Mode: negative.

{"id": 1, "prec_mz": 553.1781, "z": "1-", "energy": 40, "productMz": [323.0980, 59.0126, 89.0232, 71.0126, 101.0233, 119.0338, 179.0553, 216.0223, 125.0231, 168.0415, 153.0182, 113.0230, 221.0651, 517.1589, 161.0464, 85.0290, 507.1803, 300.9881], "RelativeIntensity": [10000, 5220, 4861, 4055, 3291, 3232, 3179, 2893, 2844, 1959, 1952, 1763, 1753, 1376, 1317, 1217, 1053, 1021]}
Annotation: Composition C22H33O16-; not identified further. Eluted at 5.2 min.
Peaks:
300.9881 C3H9O16-
221.0651 C8H13O7-
179.0553 C6H11O6-
168.0415 C8H8O4-•
153.0182 C7H5O4-
125.0231 C6H5O3-
119.0338 C4H7O4-
113.0230 C5H5O3-
101.0233 C4H5O3-
89.0232 C3H5O3-
85.0290 C4H5O2-
71.0126 C3H3O2-
59.0126 C2H3O2-

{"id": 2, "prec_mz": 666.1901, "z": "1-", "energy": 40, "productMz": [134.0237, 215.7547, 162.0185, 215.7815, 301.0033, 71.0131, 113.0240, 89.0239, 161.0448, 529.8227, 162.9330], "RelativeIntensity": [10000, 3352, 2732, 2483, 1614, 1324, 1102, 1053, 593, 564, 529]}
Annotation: Formula: undetermined. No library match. Eluted at 5.2 min.

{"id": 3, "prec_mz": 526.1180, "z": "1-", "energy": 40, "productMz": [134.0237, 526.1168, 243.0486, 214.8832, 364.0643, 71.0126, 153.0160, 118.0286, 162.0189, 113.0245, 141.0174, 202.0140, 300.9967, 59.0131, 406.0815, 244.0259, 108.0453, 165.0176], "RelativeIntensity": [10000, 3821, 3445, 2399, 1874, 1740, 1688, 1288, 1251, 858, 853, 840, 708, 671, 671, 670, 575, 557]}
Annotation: [M+Na-2H]- of C20H27NO14; probably DIBOA + O-Hex-Hex, O=C1C(OC2OC(CO)C(OC3OC(CO)C(O)C(O)C3O)C(O)C2O)Oc2ccccc2N1O or a near isomer. Class: Benzoxazines. Another ion of the same compound would help confirm this. Eluted at 5.2 min.
Peaks:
526.1168 C20H25NNaO14- (precursor)
364.0643 C16H14NO9- (loss of C4H11NaO5)
243.0486 C10H11O7-
165.0176 C8H5O4-
153.0160 C5H6NaO4-
134.0237 C7H4NO2-
118.0286 C7H4NO-
113.0245 C5H5O3-
108.0453 C6H6NO-
71.0126 C3H3O2-
59.0131 C2H3O2-

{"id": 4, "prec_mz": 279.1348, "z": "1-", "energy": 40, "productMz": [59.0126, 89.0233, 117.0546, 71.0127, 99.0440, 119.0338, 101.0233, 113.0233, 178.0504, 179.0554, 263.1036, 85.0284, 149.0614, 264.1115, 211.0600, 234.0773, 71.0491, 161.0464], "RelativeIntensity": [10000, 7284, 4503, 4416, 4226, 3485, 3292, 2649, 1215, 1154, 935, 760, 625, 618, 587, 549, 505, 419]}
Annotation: Formula: undetermined. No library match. The spectrum may be mixed. Eluted at 5.1 min.

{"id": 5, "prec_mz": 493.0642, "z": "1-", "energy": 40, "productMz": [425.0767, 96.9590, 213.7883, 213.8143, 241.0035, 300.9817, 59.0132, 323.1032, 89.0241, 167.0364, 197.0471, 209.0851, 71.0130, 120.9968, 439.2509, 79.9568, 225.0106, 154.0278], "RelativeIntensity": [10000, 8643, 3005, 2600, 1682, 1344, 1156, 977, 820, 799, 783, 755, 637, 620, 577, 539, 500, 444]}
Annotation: Formula: undetermined. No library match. Eluted at 5.1 min.

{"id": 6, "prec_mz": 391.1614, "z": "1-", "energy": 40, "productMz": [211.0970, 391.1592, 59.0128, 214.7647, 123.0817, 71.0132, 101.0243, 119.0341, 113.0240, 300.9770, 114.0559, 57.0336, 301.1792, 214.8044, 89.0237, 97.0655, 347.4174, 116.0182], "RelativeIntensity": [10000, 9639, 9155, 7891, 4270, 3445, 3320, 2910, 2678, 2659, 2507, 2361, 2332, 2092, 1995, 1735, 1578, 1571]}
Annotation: Tentative composition C17H27O10-. Eluted at 5.1 min.
Peaks:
391.1592 C17H27O10- (precursor)
211.0970 C11H15O4- (loss of C6H12O6)
123.0817 C8H11O-
119.0341 C4H7O4-
113.0240 C5H5O3-
101.0243 C4H5O3-
97.0655 C6H9O-
89.0237 C3H5O3-
71.0132 C3H3O2-
59.0128 C2H3O2-
57.0336 C3H5O-

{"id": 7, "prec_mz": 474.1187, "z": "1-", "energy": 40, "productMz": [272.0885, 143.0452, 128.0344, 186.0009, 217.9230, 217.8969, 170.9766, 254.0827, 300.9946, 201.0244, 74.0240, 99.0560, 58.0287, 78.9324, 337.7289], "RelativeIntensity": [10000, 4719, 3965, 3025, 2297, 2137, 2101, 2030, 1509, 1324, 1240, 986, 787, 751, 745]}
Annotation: Tentative composition C18H24N3O10S-. Eluted at 5.1 min.
Peaks:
272.0885 C12H16O7-•
254.0827 C18H10N2-•
217.9230 CNO10S-
201.0244 C4H9O9-
170.9766 C2H3O9-
143.0452 C5H7N2O3-
128.0344 C5H6NO3-
99.0560 C4H7N2O-
74.0240 C2H4NO2-
58.0287 C2H4NO-
Ranked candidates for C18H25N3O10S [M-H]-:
NC(CCC(=O)NC(CSc1cc(CCOO)cc(O)c1O)C(=O)NCC(=O)O)C(=O)O (in silico): 14%
other: 86%

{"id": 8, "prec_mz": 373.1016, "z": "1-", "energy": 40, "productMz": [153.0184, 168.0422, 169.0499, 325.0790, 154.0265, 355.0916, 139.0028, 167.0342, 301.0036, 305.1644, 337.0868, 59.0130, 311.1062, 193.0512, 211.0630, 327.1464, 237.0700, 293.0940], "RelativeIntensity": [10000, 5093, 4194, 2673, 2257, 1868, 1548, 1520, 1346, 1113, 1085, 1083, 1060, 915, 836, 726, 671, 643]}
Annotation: Tentative composition C16H18N2NaO7-. Another ion of the same compound would help confirm this. The spectrum may be mixed. Eluted at 5.1 min.
Peaks:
325.0790 C15H14N2NaO5- (loss of CH4O2)
169.0499 C8H9O4-
168.0422 C9H7NNaO-
167.0342 C8H7O4-
154.0265 C8H5NNaO-
153.0184 C7H5O4-
59.0130 C2H3O2-

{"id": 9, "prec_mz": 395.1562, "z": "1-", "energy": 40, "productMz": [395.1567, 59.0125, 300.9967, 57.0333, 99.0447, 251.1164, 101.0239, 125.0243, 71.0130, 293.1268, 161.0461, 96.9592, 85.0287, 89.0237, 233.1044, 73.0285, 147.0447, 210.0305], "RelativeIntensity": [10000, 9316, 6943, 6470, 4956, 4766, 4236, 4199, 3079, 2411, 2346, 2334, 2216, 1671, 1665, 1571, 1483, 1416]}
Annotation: Formula: undetermined. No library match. Eluted at 5.2 min.

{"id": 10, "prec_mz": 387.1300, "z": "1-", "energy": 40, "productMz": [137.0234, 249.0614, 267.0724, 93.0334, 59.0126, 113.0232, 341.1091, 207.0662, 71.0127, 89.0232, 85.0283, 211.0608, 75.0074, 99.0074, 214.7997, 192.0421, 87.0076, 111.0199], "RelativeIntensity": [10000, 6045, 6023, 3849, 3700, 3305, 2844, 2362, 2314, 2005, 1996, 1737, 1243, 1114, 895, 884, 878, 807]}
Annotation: Tentative composition C17H23O10-. The spectrum may be mixed. Eluted at 5.2 min.
Peaks:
211.0608 C10H11O5- (loss of C7H12O5)
137.0234 C7H5O3-
113.0232 C5H5O3-
99.0074 C4H3O3-
93.0334 C6H5O-
89.0232 C3H5O3-
87.0076 C3H3O3-
85.0283 C4H5O2-
75.0074 C2H3O3-
71.0127 C3H3O2-
59.0126 C2H3O2-

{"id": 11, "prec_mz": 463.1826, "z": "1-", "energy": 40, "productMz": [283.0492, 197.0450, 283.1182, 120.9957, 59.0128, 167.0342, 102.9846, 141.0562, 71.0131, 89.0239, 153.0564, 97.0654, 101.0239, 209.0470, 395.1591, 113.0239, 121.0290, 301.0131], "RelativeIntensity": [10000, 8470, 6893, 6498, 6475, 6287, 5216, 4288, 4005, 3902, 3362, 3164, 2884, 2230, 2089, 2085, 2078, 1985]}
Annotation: Tentative composition C20H31O12-. The spectrum may be mixed. Eluted at 5.2 min.

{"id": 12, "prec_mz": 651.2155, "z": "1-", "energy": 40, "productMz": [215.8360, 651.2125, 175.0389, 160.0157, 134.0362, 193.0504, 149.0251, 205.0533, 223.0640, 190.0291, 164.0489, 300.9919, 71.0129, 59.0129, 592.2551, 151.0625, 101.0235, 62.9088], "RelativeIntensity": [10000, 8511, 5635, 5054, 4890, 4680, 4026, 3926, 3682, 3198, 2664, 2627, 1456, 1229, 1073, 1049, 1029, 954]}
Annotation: Formula: undetermined. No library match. Eluted at 5.1 min.

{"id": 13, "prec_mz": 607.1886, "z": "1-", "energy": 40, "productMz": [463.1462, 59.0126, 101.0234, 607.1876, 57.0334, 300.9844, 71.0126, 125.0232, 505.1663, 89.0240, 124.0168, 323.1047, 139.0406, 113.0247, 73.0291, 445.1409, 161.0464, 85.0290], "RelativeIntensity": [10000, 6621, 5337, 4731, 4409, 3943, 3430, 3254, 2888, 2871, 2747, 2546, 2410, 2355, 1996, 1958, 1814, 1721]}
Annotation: Tentative composition C25H35O17-. Another ion of the same compound would help confirm this. Eluted at 5.1 min.
Peaks:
607.1876 C25H35O17- (precursor)
323.1047 C23H15O2-
125.0232 C6H5O3-
124.0168 C6H4O3-•
113.0247 C5H5O3-
101.0234 C4H5O3-
89.0240 C3H5O3-
85.0290 C4H5O2-
73.0291 C3H5O2-
71.0126 C3H3O2-
59.0126 C2H3O2-
57.0334 C3H5O-

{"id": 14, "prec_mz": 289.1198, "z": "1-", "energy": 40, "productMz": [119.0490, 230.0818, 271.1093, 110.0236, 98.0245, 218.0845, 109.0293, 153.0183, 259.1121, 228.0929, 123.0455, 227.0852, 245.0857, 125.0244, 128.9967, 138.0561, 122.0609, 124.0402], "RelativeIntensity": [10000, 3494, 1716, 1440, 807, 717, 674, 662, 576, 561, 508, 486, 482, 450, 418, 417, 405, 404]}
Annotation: Tentative composition C15H17N2O4-. Another ion of the same compound would help confirm this. The spectrum may be mixed. Eluted at 5.1 min.
Peaks:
230.0818 C13H12NO3- (loss of C2H5NO)
153.0183 C7H5O4- (loss of C8H12N2)
138.0561 C7H8NO2- (loss of C8H9NO2)
125.0244 C6H5O3- (loss of C9H12N2O)
124.0402 C6H6NO2- (loss of C9H11NO2)
122.0609 C7H8NO- (loss of C8H9NO3)
119.0490 C8H7O- (loss of C7H10N2O3)
110.0236 C5H4NO2- (loss of C10H13NO2)
109.0293 C6H5O2- (loss of C9H12N2O2)
98.0245 C4H4NO2- (loss of C11H13NO2)

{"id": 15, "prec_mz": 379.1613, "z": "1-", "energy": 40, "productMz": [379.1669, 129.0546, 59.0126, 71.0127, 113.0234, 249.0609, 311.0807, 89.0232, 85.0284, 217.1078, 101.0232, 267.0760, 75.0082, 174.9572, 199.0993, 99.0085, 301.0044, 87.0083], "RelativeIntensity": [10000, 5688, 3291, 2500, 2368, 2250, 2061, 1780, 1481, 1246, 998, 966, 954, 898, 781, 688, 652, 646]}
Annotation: Formula: undetermined. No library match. The spectrum may be mixed. Eluted at 5.2 min.

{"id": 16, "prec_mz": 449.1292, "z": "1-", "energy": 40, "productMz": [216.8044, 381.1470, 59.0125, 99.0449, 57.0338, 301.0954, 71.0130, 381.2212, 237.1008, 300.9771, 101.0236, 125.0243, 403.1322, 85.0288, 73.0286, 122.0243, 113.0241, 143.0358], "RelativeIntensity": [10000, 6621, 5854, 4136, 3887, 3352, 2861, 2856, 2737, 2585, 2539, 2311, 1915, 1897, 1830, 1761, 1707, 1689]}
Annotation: Formula: undetermined. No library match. The spectrum may be mixed. Eluted at 5.1 min.

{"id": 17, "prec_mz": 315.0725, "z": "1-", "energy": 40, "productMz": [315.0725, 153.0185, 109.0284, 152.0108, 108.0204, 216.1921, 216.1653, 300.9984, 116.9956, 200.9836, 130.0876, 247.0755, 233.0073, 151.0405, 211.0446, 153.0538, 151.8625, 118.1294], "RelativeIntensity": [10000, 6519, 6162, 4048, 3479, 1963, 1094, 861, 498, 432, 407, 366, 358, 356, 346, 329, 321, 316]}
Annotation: Mass differences fit C6H10O5 to 153.0185. Ranked ion formulas (unconfirmed): C13H15O9-, score 0.92. Under C13H15O9-: fragment formulas: 211.0446 C6H11O8-, 153.0538 C8H9O3-, 153.0185 C7H5O4-, 109.0284 C6H5O2-. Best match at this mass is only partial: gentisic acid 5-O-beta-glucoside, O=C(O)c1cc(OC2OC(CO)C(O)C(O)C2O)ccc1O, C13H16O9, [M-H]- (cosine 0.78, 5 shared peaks). Eluted at 5.1 min.

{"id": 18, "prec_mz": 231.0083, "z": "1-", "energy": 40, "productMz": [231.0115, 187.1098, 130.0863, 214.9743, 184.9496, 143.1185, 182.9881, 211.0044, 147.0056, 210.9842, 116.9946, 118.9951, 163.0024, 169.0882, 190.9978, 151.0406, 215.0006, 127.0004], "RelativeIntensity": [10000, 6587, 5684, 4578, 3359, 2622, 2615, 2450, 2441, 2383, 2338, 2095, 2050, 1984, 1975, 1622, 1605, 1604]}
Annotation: Formula: undetermined. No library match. The spectrum may be mixed. Eluted at 5.1 min.

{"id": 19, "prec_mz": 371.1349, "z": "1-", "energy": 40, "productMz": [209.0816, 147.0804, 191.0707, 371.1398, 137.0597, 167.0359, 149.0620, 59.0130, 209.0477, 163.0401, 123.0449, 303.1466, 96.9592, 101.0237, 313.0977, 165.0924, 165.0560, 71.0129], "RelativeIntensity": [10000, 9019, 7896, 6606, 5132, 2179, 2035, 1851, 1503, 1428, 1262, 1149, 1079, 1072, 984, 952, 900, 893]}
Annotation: Mass differences fit C6H10O5 to 209.0816, C6H12O6 to 191.0707. Formula: undetermined. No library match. Eluted at 5.2 min.

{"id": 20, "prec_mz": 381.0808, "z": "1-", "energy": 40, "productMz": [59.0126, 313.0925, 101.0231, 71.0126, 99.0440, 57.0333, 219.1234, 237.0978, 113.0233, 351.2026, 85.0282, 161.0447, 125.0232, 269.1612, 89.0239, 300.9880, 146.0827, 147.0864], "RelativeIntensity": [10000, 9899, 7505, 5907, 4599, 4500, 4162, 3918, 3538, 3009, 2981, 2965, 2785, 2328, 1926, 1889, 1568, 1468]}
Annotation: Tentative composition C15H18NaO10-. Another ion of the same compound would help confirm this. The spectrum may be mixed. Eluted at 5.2 min.
Peaks:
161.0447 C6H9O5-
125.0232 C6H5O3-
113.0233 C5H5O3-
101.0231 C4H5O3-
99.0440 C5H7O2-
89.0239 C3H5O3-
85.0282 C4H5O2-
71.0126 C3H3O2-
59.0126 C2H3O2-
57.0333 C3H5O-

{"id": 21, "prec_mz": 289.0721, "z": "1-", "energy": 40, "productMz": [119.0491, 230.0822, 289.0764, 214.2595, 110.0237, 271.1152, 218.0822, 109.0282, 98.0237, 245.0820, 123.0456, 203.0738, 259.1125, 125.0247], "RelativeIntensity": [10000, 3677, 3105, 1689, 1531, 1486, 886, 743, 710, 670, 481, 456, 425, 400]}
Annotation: Tentative composition C15H13O6-. The call may need more than this one scan. The spectrum may be mixed. Eluted at 5.1 min.
Peaks:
119.0491 C8H7O- (loss of C7H6O5)
109.0282 C6H5O2- (loss of C9H8O4)

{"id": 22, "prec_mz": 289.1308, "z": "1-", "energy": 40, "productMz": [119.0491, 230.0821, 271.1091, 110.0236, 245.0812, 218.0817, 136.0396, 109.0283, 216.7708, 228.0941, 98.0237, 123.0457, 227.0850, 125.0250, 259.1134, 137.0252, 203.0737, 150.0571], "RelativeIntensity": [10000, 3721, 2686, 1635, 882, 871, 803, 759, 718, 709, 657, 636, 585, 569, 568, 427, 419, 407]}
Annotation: Formula: undetermined. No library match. The spectrum may be mixed. Eluted at 5.1 min.

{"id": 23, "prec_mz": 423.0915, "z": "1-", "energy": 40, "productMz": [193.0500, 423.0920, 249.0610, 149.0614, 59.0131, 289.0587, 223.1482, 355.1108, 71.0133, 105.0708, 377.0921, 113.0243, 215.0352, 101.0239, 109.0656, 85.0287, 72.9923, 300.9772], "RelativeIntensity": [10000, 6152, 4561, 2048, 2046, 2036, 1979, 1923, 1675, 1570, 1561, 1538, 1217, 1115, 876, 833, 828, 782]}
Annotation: Formula: undetermined. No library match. Eluted at 5.1 min.

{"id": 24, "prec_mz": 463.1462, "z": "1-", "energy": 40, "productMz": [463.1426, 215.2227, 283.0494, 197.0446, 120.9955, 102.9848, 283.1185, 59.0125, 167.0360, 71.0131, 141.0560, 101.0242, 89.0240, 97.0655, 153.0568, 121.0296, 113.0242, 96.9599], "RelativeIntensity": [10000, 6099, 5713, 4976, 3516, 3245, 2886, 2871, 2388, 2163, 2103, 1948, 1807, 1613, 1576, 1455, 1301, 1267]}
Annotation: Tentative composition C19H27O13-. The spectrum may be mixed. Eluted at 5.2 min.

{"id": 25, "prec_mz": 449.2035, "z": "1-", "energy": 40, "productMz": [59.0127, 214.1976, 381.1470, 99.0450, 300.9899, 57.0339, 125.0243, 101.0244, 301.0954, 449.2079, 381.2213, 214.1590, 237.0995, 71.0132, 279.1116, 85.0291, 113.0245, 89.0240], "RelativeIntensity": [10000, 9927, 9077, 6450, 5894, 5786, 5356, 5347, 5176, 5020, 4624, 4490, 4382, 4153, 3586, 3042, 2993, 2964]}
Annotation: Formula: undetermined. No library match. The spectrum may be mixed. Eluted at 5.1 min.

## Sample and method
Species: Triticum aestivum
Acquired on: Thermo Q Exactive HF-X Orbitrap
Preparation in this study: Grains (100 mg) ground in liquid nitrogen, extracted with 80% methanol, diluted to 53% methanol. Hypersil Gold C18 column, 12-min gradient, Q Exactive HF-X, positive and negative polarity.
Strain: Zhoumai 22
Material: grain
Extract: 80% methanol
Method: negative polarity, C18
Sample metadata: sample source: wheat grains
Study: Comparative untargeted metabolomics analysis the wheat grains in cultivars zhengmai 7698 and zhoumai 22
Accession: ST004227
